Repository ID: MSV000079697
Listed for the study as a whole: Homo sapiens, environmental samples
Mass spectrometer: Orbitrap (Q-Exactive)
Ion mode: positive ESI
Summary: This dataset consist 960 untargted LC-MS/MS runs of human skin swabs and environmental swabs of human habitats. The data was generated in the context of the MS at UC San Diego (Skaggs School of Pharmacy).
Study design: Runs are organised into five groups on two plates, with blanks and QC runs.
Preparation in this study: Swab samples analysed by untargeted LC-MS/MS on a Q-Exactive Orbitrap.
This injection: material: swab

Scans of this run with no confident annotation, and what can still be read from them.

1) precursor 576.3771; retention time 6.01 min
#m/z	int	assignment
83.0861	4
85.1017	16	C6H13+
87.0445	2
89.0602	100	C4H9O2+
90.0635	4
97.1016	5	C7H13+
99.1172	2
111.1170	3
117.0912	3
133.0859	58	C6H13O3+
134.0892	4
177.1120	20	C8H17O4+
195.1225	3
221.1379	2
239.1486	2
283.1748	18	C12H27O7+
284.1776	3
285.2785	9	C18H37O2+
286.2818	2
329.3046	4
479.3937	58	C26H55O7+ loss of H3NO3S
480.3971	21
481.4006	3
496.4199	7
497.4243	3
What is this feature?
[M+NH4]+ of C26H54O10S; a weak lead is CCCCCCCCCCCCCCOCCOCCOCCOCCOCCOCCOS(=O)(=O)O or something close to it. Likely class: Organic sulfuric acids and derivatives. Confidence 0.54.
Chance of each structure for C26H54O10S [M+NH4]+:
- 54% CCCCCCCCCCCCCCOCCOCCOCCOCCOCCOCCOS(=O)(=O)O
- 46% not listed

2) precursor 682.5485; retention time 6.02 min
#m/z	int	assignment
81.0705	10	C6H9+
83.0860	19	C6H11+
85.0774	5
85.1025	7
87.0445	12	C4H7O2+
89.0602	100
90.0645	4
95.0859	12	C7H11+
97.1016	23	C7H13+
109.1015	8	C8H13+
111.1171	12	C8H15+
117.0912	10	C6H13O2+
123.1183	4
125.1341	4
126.1039	4
133.0860	57
134.0909	4
151.0979	10
153.1154	5
177.1122	20
221.1417	3
311.2940	20	C20H39O2+
312.2982	7
501.3755	17
502.3806	6
545.4003	8
665.5215	3
682.5529	3	C36H76NO10+ precursor
What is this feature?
[M+NH4]+ of C36H72O10; a weak lead is CCCCCCCCC=CCCCCCCCCOCCOCCOCCOCCOCCOCCOCCOCCOCCO or something close to it. Confidence 0.58.
Chance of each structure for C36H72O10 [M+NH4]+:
- 58% CCCCCCCCC=CCCCCCCCCOCCOCCOCCOCCOCCOCCOCCOCCOCCO
- 42% not listed

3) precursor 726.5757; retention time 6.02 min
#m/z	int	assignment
81.0704	9	C6H9+
83.0861	12	C6H11+
85.1026	8
87.0446	12	C4H7O2+
89.0602	100
90.0644	5
95.0860	9	C7H11+
97.1016	18	C7H13+
109.1017	6	C8H13+
111.1171	9	C8H15+
112.0885	5
117.0912	10	C6H13O2+
123.1184	4
126.1044	4
133.0860	59
134.0910	5
151.0976	13	C6H15O4+
153.1136	9
177.1122	20
221.1419	4
311.2941	45	C20H39O2+
312.2974	9
447.3561	5
545.4031	15
546.4161	5
612.4858	4
629.5027	7
726.5716	8	C38H80NO11+ precursor
Which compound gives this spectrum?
[M+NH4]+ of C38H76O11; a weak lead is CCCCCCCCC=CCCCCCCCCOCCOCCOCCOCCOCCOCCOCCOCCOCCOCCO or something close to it. Confidence 0.56.
Chance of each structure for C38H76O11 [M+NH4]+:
- 56% CCCCCCCCC=CCCCCCCCCOCCOCCOCCOCCOCCOCCOCCOCCOCCOCCO
- 44% not listed

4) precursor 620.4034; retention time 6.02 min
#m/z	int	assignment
83.0860	4	C6H11+
85.1017	17	C6H13+
87.0445	4	C4H7O2+
89.0602	100	C4H9O2+
90.0634	4
97.1015	6	C7H13+
99.1172	2
107.0706	2
111.1170	3
117.0911	7	C6H13O2+
133.0859	62	C6H13O3+
134.0892	4
177.1119	20	C8H17O4+
178.1155	2
221.1381	5	C10H21O5+
239.1485	2
241.2522	2
283.1748	3
285.2783	10	C18H37O2+
286.2815	2
327.2008	13
328.2037	2
329.3047	7	C20H41O3+
523.4198	46	C28H59O8+ loss of H3NO3S
524.4233	18
525.4267	2
540.4467	15
541.4506	6
Annotation?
[M+NH4]+ of C28H58O11S; probably CCCCCCCCCCCCCCOCCOCCOCCOCCOCCOCCOCCOS(=O)(=O)O or a near isomer. Confidence 0.71.
Chance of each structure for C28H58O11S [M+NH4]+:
- 71% CCCCCCCCCCCCCCOCCOCCOCCOCCOCCOCCOCCOS(=O)(=O)O
- 29% not listed

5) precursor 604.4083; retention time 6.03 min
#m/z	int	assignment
83.0867	3
85.0772	3
85.1018	10	C6H13+
87.0455	4
89.0602	60	C4H9O2+
97.1017	5	C7H13+
117.0927	3
133.0860	43	C6H13O3+
134.0907	3
177.1121	18	C8H17O4+
227.1311	3
239.1529	4
283.1754	15	C12H27O7+
284.1827	3
285.2786	8	C18H37O2+
329.3094	3
435.3664	10	C24H51O6+ loss of C4H11NO4S
479.3936	55	C26H55O7+ loss of C2H7NO3S
480.4166	17
481.4265	3
524.3763	4
524.4516	100
525.4550	39
526.4612	5
Which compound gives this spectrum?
Best ion formula, uncertain: C28H62NO10S+. This spectrum alone may not be enough to confirm it. Confidence 0.62.
Chance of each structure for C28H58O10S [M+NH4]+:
- 36% CCCCCCCCCCCCCCCCOCCOCCOCCOCCOCCOCCOS(=O)(=O)O
- 64% not listed

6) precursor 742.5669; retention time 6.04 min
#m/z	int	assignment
89.0602	16	C4H9O2+
133.0860	11	C6H13O3+
177.1121	3
311.2610	5
311.2941	100	C20H39O2+
312.2974	23
What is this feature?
[M+NH4]+ of C38H76O12; a weak lead is CCCCCCCCCCCCCCCCCC(=O)OCCOCCOCCOCCOCCOCCOCCOCCOCCOCCO or something close to it. Confidence 0.69.
Chance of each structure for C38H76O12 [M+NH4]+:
- 69% CCCCCCCCCCCCCCCCCC(=O)OCCOCCOCCOCCOCCOCCOCCOCCOCCOCCO
- 31% not listed

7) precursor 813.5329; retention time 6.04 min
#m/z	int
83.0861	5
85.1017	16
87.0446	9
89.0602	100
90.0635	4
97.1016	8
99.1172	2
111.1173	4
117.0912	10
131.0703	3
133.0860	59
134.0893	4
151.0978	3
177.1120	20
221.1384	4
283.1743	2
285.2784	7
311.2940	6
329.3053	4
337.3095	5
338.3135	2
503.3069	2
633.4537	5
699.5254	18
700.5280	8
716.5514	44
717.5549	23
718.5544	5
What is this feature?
Low-mass fragments fit 133.0860 C6H13O3+, 117.0912 C6H13O2+, 97.1016 C7H13+, 89.0602 C4H9O2+, 87.0446 C4H7O2+, 85.1017 C6H13+, 83.0861 C6H11+. Often a marker: 133.0860 (polyethylene glycol unit), 89.0602 (polyethylene glycol unit); isomers are possible. No formula scored well. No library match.

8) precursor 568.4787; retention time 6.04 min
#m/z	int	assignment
81.0705	3
83.0861	5	C6H11+
85.1017	17	C6H13+
87.0445	9	C4H7O2+
89.0602	100
90.0635	4
97.1017	6	C7H13+
111.1171	3
117.0911	8	C6H13O2+
131.0703	3
133.0860	69
134.0895	3
177.1120	21
221.1373	4
227.2003	82	C14H27O2+
283.1741	3
285.2787	7	C18H37O2+
311.2936	6	C20H39O2+
312.2971	12
313.3014	3
327.2009	11	C14H31O8+
329.3037	4
447.3464	2
489.2864	6
523.4202	16	C28H59O8+ loss of C2H7N
524.4235	6
553.4337	3
568.4781	22	C30H66NO8+ precursor
What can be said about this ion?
C30H66NO8+; most likely C30H62O8 as [M+NH4]+. No structure assigned. Confidence 0.77.
Chance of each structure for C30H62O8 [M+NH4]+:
- 54% CCCCCCCCCCCCCCCCOCCOCCOCCOCCOCCOCCOCCO
- 46% not listed
